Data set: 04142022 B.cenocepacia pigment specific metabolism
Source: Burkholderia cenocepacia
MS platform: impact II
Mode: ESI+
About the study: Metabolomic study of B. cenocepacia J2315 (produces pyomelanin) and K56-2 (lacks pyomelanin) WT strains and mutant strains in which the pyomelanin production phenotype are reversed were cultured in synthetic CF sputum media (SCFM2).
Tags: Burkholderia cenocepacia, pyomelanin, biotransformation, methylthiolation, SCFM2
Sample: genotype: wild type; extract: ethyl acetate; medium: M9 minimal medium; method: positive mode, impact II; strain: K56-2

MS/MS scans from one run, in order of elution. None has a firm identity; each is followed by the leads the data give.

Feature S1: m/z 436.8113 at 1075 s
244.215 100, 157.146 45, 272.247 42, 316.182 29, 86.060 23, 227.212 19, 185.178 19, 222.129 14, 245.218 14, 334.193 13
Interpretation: Low-mass fragments fit 86.060 C4H8NO+. No formula scored well. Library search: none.

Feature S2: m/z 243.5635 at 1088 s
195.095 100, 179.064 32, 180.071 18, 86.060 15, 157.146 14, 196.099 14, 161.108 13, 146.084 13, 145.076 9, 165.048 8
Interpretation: No formula scored well. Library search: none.

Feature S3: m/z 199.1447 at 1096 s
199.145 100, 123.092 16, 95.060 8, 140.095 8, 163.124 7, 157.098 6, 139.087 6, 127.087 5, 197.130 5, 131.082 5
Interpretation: Ion formula probably C10H19N2O2+. Estimated probability 0.76.
Annotated peaks: 199.145 C10H19N2O2+ precursor; 157.098 C7H13N2O2+; 139.087 C7H11N2O+; 131.082 C5H11N2O2+; 127.087 C6H11N2O+; 123.092 C7H11N2+; 95.060 C5H7N2+

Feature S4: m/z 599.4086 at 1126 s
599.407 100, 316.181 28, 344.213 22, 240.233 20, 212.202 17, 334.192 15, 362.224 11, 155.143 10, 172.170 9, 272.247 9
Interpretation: Low-mass fragments fit 155.143 C10H19O+. No formula scored well. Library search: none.

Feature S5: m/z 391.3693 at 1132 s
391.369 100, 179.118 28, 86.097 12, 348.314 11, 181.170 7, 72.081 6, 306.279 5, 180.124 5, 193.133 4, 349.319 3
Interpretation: Ion formula probably C25H47N2O+. Estimated probability 0.65.
Annotated peaks: 391.369 C25H47N2O+ precursor; 348.314 C22H40N2O+•; 306.279 C20H36NO+; 193.133 C11H17N2O+; 181.170 C11H21N2+; 179.118 C10H15N2O+; 86.097 C5H12N+; 72.081 C4H10N+

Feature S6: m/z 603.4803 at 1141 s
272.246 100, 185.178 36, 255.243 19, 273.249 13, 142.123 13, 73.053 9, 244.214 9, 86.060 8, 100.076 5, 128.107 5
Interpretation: Ion formula probably C30H63N6O6+. Estimated probability 0.82.
Candidates for C15H31N3O3 [2M+H]+, with the chance of each: CCCCCCCCCC(=O)NCC(C(C)C)[N+]([O-])=NO (in silico) (0.21); other (0.79)
Annotated peaks: 255.243 C15H31N2O+; 244.214 C11H26N5O+; 142.123 C8H16NO+; 128.107 C7H14NO+; 100.076 C5H10NO+; 86.060 C4H8NO+

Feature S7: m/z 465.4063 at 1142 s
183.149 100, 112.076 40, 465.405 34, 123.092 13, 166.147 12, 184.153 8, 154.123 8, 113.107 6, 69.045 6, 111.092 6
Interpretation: Tentative formulas, best first: C28H53N2O3+, score 0.85. The first would be C28H52N2O3 as [M+H]+. Under C28H53N2O3+: main product ions: 183.149 C10H19N2O+, 154.123 C9H16NO+, 123.092 C7H11N2+, 113.107 C6H13N2+, 112.076 C6H10NO+, 111.092 C6H11N2+, 69.045 C3H5N2+. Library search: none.

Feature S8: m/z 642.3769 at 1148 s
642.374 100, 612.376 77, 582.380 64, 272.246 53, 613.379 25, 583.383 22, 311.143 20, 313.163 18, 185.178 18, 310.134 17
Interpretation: No formula scored well. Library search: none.
